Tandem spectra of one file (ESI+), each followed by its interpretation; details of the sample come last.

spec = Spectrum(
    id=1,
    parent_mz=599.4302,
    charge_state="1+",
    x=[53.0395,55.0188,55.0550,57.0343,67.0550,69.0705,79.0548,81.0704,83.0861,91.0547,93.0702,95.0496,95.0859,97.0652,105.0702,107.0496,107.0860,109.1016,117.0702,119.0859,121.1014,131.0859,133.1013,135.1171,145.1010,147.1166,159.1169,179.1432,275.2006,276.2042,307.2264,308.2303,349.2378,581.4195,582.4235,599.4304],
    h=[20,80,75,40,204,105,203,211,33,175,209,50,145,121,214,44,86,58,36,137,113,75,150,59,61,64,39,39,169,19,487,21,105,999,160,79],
    annotation=["","C3H3O+","C4H7+","C3H5O+","C5H7+","C5H9+","C6H7+","C6H9+","","C7H7+","C7H9+","C6H7O+","C7H11+","C6H9O+","C8H9+","C7H7O+","C8H11+","C8H13+","","C9H11+","C9H13+","C10H11+","C10H13+","C10H15+","C11H13+","C11H15+","","","C18H27O2+","","","","C21H33O4+","C37H57O5+ (H2O lost)","","C37H59O6+ precursor"]
)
Ion formula probably C37H59O6+. RT = 13.8 min

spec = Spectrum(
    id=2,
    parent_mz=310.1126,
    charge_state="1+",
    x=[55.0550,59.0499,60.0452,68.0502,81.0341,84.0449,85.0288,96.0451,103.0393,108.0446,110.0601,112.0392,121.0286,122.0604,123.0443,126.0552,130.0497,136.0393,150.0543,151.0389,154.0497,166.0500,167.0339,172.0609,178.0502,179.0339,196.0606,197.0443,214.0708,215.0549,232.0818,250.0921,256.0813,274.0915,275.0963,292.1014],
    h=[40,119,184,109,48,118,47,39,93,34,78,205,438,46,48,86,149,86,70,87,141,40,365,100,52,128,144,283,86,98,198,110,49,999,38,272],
    annotation=["C4H7+","C3H7O+","C2H6NO+","C4H6N+","C5H5O+","C4H6NO+","C4H5O2+","","C4H7O3+","","C6H8NO+","C5H6NO2+","C7H5O2+","C7H8NO+","C7H7O2+","C6H8NO2+","C5H8NO3+","C7H6NO2+","C8H8NO2+","C8H7O3+","C7H8NO3+","C8H8NO3+","C8H7O4+","C7H10NO4+","C9H8NO3+","C9H7O4+","C9H10NO4+","C9H9O5+","C9H12NO5+ (C2H8O4 lost)","C9H11O6+ (C2H9NO3 lost)","C9H14NO6+ (C2H6O3 lost)","C9H16NO7+ (C2H4O2 lost)","C11H14NO6+ (3 H2O lost)","","",""]
)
C11H20NO9+; most likely C11H19NO9 as [M+H]+. No structure assigned. Likely class: Organooxygen compounds. RT = 14.0 min.
Ranked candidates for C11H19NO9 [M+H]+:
  0.30 N-acetylneuraminate, CC(=O)NC1C(O)CC(O)(C(=O)O)OC1C(O)C(O)CO
  0.10 Aceneuramic acid, CC(=O)NC(C(O)CC(=O)C(=O)O)C(O)C(O)C(O)CO
  0.04 CC(=O)NC1C(O)CC(O)(C(=O)O)OC(CO)C(O)C1O
  0.03 CC(=O)NC1C(C(=O)O)OC(C(O)C(O)CO)C(O)C1O
  0.53 something else

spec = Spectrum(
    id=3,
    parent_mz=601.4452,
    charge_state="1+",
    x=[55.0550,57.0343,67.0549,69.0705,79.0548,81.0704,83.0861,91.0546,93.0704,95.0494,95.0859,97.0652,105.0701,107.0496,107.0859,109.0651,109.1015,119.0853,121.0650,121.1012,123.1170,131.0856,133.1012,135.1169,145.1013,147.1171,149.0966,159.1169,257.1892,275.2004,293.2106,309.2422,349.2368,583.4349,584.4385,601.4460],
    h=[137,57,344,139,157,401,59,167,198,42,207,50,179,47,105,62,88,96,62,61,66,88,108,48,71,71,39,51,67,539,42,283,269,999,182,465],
    annotation=["C4H7+","C3H5O+","C5H7+","C5H9+","C6H7+","C6H9+","C6H11+","C7H7+","C7H9+","C6H7O+","C7H11+","C6H9O+","C8H9+","C7H7O+","C8H11+","C7H9O+","C8H13+","C9H11+","C8H9O+","C9H13+","C9H15+","C10H11+","C10H13+","C10H15+","C11H13+","C11H15+","","C12H15+","","C18H27O2+","","C19H33O3+","","","","C37H61O6+ precursor"]
)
Ion formula probably C37H61O6+. RT = 14.1 min

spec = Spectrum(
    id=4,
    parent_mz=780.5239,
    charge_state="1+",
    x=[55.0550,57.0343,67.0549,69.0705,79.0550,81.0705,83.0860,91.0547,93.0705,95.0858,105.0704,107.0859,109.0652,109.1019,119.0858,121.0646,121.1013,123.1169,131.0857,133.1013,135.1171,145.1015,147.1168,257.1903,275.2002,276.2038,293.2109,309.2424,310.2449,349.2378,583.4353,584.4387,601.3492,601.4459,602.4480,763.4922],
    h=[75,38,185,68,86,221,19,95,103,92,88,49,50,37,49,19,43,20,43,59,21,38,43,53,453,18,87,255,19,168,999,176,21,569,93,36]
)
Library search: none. Formula: undetermined. By mass alone: 133.1013 C10H13+, 109.0652 C7H9O+, 105.0704 C8H9+, 95.0858 C7H11+, 93.0705 C7H9+, 91.0547 C7H7+, 81.0705 C6H9+, 69.0705 C5H9+, 67.0549 C5H7+. RT = 14.1 min

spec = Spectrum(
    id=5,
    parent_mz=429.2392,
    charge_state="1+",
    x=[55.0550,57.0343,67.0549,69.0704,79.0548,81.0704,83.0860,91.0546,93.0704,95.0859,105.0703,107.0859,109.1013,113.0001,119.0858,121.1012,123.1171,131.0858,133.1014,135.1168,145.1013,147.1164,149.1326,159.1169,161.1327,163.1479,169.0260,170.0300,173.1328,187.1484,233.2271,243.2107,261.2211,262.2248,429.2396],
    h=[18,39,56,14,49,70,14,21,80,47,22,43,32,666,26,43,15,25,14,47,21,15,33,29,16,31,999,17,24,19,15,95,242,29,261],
    annotation=["","","C5H7+","","C6H7+","C6H9+","","","C7H9+","C7H11+","","C8H11+","","CH6O4P+","","C9H13+","","","","C10H15+","","","","","","","C4H10O5P+","","","","","C18H27+","C18H29O+","","C22H38O6P+ precursor"]
)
Ion formula probably C22H38O6P+. This ion alone may not settle the call. RT = 14.3 min

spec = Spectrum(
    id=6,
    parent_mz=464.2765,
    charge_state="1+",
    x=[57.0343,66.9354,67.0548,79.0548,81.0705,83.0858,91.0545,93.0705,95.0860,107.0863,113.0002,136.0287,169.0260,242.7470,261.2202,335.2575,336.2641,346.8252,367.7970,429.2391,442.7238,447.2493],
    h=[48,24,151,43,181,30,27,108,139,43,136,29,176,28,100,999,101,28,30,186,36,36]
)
C22H43NO7P+; most likely C22H39O7P as [M+NH4]+. No structure assigned. RT = 14.3 min

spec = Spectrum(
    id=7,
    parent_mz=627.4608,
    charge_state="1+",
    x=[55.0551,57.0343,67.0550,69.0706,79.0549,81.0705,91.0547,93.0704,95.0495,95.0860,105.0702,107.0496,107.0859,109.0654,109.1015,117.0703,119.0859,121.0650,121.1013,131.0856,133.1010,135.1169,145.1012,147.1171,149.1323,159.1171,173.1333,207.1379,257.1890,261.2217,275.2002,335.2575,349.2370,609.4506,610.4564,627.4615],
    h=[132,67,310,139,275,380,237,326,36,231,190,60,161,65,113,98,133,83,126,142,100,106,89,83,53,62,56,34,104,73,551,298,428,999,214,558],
    annotation=["C4H7+","C3H5O+","C5H7+","C5H9+","C6H7+","C6H9+","C7H7+","C7H9+","","C7H11+","C8H9+","C7H7O+","C8H11+","C7H9O+","C8H13+","C9H9+","C9H11+","C8H9O+","C9H13+","C10H11+","C10H13+","C10H15+","C11H13+","C11H15+","C11H17+","C12H15+","C13H17+","","","C18H29O+","C18H27O2+","","C21H33O4+","","","C39H63O6+ precursor"]
)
Ion formula probably C39H63O6+. RT = 14.3 min

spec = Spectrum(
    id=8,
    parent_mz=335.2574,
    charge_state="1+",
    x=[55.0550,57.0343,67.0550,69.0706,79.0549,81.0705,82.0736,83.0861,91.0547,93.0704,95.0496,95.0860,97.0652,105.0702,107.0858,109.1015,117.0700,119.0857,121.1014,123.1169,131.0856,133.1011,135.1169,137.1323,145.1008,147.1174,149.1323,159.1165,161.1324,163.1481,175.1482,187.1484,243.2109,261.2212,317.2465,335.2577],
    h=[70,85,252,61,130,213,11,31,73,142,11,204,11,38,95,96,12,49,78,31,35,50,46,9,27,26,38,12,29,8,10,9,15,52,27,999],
    annotation=["C4H7+","C3H5O+","C5H7+","C5H9+","C6H7+","C6H9+","","C6H11+","C7H7+","C7H9+","C6H7O+","C7H11+","C6H9O+","C8H9+","C8H11+","C8H13+","C9H9+","C9H11+","C9H13+","C9H15+","C10H11+","C10H13+","C10H15+","","C11H13+","C11H15+","C11H17+","C12H15+","C12H17+","","","","C18H27+ (C3H8O3 lost)","C18H29O+ (C3H6O2 lost)","","C21H35O3+ precursor"]
)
A weak lead: MG 18:3, C21H36O4, [M+H-H2O]+. RT = 14.4 min

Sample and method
Study design: Arabidopsis Col-0 plants were locally inoculated with avirulent or virulent Pseudomonas syringae, or MgCl2 as control, to induce systemic acquired resistance. Metabolomics of local infected leaves and uninfected distal leaves was compared.
Run type: pooled QC
Project: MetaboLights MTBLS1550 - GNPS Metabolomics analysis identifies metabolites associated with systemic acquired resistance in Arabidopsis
Keywords: GNPS Metabolomics MetaboLights
Accession: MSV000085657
